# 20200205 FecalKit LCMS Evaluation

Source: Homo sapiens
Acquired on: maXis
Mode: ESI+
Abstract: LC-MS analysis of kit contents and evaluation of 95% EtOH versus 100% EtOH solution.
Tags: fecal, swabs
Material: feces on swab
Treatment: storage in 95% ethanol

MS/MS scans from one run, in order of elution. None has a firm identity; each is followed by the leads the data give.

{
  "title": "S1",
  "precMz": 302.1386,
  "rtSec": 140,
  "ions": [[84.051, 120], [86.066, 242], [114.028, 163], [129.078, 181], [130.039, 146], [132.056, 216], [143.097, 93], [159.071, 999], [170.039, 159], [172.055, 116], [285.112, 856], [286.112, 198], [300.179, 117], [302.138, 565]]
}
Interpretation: Low-mass fragments fit 130.039 C7H4N3+. Formula: undetermined. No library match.

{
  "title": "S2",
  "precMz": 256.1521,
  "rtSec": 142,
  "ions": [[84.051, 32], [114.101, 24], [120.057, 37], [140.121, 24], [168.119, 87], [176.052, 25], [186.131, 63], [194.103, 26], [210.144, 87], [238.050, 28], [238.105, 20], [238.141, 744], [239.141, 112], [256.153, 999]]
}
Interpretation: Losses from the precursor: H2O to 238.141, CH2O2 to 210.144. Formula: undetermined. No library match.

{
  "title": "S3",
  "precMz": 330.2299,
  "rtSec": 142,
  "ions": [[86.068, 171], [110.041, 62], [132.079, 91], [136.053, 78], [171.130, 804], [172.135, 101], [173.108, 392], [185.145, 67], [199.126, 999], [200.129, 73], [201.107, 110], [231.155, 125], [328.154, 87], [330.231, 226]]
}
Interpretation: Best ion formula, uncertain: C17H32NO5+. Some main peaks are unassigned, so the spectrum may be mixed.

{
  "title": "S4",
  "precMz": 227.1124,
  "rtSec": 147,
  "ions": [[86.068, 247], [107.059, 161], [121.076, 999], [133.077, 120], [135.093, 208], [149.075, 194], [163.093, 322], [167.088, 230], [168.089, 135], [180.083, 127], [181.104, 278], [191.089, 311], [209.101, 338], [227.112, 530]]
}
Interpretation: Losses from the precursor: H2O to 209.101. Low-mass fragments fit 121.076 C7H9N2+. Formula: undetermined. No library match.

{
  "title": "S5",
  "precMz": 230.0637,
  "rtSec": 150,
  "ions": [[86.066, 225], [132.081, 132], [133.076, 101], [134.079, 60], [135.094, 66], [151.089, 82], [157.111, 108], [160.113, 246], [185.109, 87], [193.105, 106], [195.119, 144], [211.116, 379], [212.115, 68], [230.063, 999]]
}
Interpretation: Low-mass fragments fit 132.081 C9H10N+. Formula: undetermined. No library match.

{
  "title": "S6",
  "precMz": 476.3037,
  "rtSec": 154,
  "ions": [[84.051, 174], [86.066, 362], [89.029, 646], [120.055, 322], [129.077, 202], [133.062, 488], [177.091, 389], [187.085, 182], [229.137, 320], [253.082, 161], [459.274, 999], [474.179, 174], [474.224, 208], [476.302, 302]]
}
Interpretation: Best ion formula, uncertain: C27H42NO6+. A better scan would help confirm this.

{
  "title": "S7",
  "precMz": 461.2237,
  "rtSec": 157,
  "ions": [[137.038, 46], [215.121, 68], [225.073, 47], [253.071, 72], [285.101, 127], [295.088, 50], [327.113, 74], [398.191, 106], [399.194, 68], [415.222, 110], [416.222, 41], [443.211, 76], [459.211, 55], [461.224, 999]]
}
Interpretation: Losses from the precursor: H2O to 443.211. Formula: undetermined. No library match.

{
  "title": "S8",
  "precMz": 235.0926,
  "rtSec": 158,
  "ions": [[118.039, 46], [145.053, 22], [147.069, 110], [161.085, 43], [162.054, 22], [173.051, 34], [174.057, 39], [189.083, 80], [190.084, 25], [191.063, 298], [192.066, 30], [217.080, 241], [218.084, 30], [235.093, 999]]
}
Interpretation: Losses from the precursor: H2O to 217.080. Low-mass fragments fit 118.039 C6H4N3+. Formula: undetermined. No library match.

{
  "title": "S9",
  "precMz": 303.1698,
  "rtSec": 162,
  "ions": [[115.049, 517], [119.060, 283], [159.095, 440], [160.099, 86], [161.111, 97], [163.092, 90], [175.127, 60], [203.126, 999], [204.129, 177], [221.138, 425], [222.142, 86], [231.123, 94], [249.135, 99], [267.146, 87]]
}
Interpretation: Low-mass fragments fit 119.060 C7H7N2+. Formula: undetermined. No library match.

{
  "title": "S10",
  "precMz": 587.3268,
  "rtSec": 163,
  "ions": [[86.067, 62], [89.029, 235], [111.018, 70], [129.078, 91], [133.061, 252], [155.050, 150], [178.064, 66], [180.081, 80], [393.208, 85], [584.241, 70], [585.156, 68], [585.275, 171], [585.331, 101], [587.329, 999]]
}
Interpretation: Low-mass fragments fit 111.018 C4H3N2O2+. Formula: undetermined. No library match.

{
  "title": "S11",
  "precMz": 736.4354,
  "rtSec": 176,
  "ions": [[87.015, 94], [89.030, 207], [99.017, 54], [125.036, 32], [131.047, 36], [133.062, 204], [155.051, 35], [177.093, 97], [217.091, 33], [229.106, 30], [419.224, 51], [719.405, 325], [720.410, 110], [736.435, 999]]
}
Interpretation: Losses from the precursor: NH3 to 719.405. Formula: undetermined. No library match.

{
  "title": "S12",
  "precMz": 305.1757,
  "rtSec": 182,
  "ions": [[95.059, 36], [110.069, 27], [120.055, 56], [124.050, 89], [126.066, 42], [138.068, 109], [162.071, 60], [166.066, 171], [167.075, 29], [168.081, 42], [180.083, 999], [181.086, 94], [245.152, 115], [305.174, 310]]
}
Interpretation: Losses from the precursor: C2H4O2 to 245.152. Low-mass fragments fit 120.055 C6H6N3+. Formula: undetermined. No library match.

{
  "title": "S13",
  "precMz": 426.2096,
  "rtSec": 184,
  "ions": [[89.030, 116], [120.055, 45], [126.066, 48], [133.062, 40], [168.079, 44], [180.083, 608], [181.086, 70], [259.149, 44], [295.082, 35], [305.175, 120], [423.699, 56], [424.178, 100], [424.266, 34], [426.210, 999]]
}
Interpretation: Low-mass fragments fit 126.066 C5H8N3O+, 120.055 C6H6N3+. Formula: undetermined. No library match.

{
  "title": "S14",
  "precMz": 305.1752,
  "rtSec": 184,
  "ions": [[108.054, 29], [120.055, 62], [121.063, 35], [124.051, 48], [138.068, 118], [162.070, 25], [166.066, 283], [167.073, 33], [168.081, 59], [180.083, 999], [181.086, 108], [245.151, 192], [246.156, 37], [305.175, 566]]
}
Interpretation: Best ion formula, uncertain: C18H25O4+. The call may need more than this one scan. Some main peaks are unassigned, so the spectrum may be mixed.

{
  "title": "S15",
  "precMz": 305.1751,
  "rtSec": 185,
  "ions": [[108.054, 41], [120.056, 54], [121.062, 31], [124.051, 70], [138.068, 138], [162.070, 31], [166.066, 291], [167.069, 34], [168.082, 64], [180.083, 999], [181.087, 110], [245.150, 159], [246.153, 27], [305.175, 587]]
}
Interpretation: Best ion formula, uncertain: C18H25O4+. The call may need more than this one scan. Some main peaks are unassigned, so the spectrum may be mixed.

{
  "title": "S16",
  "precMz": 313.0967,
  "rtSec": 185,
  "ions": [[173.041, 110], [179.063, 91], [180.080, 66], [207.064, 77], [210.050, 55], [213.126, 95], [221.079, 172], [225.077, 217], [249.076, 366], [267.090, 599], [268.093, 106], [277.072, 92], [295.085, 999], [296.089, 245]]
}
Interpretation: Losses from the precursor: H2O to 295.085, CH2O2 to 267.090. Formula: undetermined. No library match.

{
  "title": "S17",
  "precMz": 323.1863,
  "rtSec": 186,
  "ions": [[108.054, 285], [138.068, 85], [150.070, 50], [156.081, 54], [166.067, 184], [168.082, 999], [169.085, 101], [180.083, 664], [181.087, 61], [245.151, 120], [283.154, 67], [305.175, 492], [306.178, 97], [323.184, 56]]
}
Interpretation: Best ion formula, uncertain: C18H27O5+. This ion alone may not settle the call. Some main peaks are unassigned, so the spectrum may be mixed.

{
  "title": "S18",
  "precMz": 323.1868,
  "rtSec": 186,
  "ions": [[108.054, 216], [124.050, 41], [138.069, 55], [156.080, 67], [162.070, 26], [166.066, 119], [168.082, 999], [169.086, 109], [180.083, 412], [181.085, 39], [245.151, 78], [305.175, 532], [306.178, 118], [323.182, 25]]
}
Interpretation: Best ion formula, uncertain: C18H27O5+. This ion alone may not settle the call. Some main peaks are unassigned, so the spectrum may be mixed.

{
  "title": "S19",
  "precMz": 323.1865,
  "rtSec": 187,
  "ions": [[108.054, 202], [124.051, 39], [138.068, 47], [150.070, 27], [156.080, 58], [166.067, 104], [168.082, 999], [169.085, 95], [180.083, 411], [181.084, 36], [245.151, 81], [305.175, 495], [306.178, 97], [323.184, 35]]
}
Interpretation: Best ion formula, uncertain: C18H27O5+. This ion alone may not settle the call. Some main peaks are unassigned, so the spectrum may be mixed.

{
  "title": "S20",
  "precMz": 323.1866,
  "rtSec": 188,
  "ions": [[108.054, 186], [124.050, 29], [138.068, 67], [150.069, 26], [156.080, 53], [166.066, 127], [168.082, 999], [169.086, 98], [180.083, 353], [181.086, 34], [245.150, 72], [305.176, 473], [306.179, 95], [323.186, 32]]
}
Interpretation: Best ion formula, uncertain: C18H27O5+. This ion alone may not settle the call. Some main peaks are unassigned, so the spectrum may be mixed.

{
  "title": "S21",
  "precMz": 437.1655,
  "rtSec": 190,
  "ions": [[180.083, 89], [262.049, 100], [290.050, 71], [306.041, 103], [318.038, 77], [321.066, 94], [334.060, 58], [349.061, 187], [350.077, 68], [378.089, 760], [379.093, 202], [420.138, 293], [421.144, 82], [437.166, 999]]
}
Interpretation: Losses from the precursor: NH3 to 420.138, C3H9N to 378.089. Formula: undetermined. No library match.

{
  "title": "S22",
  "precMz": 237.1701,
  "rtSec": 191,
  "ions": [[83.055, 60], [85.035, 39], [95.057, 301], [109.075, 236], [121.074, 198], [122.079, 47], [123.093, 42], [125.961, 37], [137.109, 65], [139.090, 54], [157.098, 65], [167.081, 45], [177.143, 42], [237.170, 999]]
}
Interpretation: Formula: undetermined. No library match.

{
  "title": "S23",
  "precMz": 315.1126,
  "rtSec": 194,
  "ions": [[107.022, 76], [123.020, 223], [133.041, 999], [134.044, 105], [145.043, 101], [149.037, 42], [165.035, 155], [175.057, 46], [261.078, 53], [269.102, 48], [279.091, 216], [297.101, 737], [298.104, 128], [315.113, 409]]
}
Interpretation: Losses from the precursor: H2O to 297.101, 2 H2O to 279.091. Formula: undetermined. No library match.

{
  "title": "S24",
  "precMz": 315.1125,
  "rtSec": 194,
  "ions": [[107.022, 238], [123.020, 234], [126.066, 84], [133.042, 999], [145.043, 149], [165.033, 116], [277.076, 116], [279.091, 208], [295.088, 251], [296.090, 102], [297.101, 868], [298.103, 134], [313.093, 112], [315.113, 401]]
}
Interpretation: Losses from the precursor: H2O to 297.101, 2 H2O to 279.091. Candidate ion formulas, none certain: C14H20ClN2O4+ 0.15. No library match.

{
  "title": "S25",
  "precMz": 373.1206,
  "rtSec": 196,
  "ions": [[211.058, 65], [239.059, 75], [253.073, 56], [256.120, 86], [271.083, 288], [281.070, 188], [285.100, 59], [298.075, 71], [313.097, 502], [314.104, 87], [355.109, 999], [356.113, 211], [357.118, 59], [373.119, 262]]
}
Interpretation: Best ion formula, uncertain: C22H17N2O4+.
Peak formulas, by exact mass: 271.083 = C15H13NO4+•; 313.097 = C20H13N2O2+ loss of C2H4O2; 355.109 = C22H15N2O3+ loss of H2O; 373.119 = C22H17N2O4+ (precursor)

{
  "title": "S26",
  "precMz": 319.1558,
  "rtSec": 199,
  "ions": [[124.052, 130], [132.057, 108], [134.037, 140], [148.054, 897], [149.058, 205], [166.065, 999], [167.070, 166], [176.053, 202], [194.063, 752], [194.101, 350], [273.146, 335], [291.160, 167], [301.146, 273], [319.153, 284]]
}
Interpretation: Losses from the precursor: CO to 291.160. Formula: undetermined. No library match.

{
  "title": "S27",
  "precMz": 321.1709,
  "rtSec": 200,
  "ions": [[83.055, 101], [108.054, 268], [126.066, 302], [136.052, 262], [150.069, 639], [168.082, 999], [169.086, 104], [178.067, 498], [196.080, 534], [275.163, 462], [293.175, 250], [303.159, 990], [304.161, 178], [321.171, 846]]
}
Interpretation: Best ion formula, uncertain: C18H25O5+. The call may need more than this one scan.

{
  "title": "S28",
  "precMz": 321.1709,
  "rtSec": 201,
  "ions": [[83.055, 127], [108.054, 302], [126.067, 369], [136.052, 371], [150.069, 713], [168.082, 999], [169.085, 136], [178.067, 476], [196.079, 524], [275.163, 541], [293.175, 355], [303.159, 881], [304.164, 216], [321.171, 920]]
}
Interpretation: Best ion formula, uncertain: C18H25O5+. The call may need more than this one scan.

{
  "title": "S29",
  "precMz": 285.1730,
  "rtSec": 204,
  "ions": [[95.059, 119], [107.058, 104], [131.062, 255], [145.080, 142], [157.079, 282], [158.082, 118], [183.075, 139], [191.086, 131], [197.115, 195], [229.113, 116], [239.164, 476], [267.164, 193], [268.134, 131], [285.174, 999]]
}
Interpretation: Formula: undetermined. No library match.
